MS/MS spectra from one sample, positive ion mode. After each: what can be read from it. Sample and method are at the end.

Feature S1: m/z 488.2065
  123.0437/13 <C7H7O2+>
  161.0594/9 <C10H9O2+>
  194.0932/33 <C11H14O3+•>
  207.1013/8 <C12H15O3+>
  252.1016/9 <C16H14NO2+>
  253.1093/15 <C16H15NO2+•>
  254.0809/12 <C15H12NO3+>
  255.0886/8
  268.0606/10 <C15H10NO4+>
  282.1126/9 <C17H16NO3+>
  299.1150/11 <C17H17NO4+•>
  346.1435/7 <C22H20NO3+>
  373.1299/7
  390.1334/13 <C23H20NO5+>
  400.1177/11 <C24H18NO5+>
  402.1335/42 <C24H20NO5+>
  418.1289/14 <C24H20NO6+>
  447.1671/100 <C26H25NO6+•>
Result: Ion formula probably C29H30NO6+. Retention 9.4 min.

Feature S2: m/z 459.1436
  103.0538/10 <C8H7+>
  117.0694/31 <C9H9+>
  123.0436/45 <C7H7O2+>
  131.0487/26 <C9H7O+>
  145.0644/73 <C10H9O+>
  147.0437/16 <C9H7O2+>
  149.0594/23 <C9H9O2+>
  161.0593/17 <C10H9O2+>
  173.0594/23 <C11H9O2+>
  177.0908/34 <C11H13O2+>
  219.0799/9 <C16H11O+>
  237.0905/14 <C16H13O2+>
  251.0697/11 <C16H11O3+>
  257.0809/9 <C15H13O4+>
  265.0852/26 <C17H13O3+>
  269.0802/10 <C16H13O4+>
  293.0807/21 <C18H13O4+>
  418.1047/100 <C24H18O7+•>
Result: C27H23O7+; most likely C27H22O7 as [M+H]+. No structure assigned. Retention 9.4 min.

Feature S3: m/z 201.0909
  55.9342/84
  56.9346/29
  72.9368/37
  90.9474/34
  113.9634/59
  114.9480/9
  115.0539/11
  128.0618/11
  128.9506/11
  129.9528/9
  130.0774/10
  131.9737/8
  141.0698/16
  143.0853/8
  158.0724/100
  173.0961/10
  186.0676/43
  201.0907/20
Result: Ion formula probably C13H13O2+. Some main peaks are unassigned, so the spectrum may be mixed. Retention 9.4 min.

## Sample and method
Source: Piper
MS platform: Orbitrap ID-X
Preparation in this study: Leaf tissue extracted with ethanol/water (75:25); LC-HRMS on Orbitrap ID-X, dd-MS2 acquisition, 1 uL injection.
Extract: ethanol/water 75:25
Method: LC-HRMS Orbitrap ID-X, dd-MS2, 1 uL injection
Material: leaf
Project: Piper Plants LC-HRMS Screening
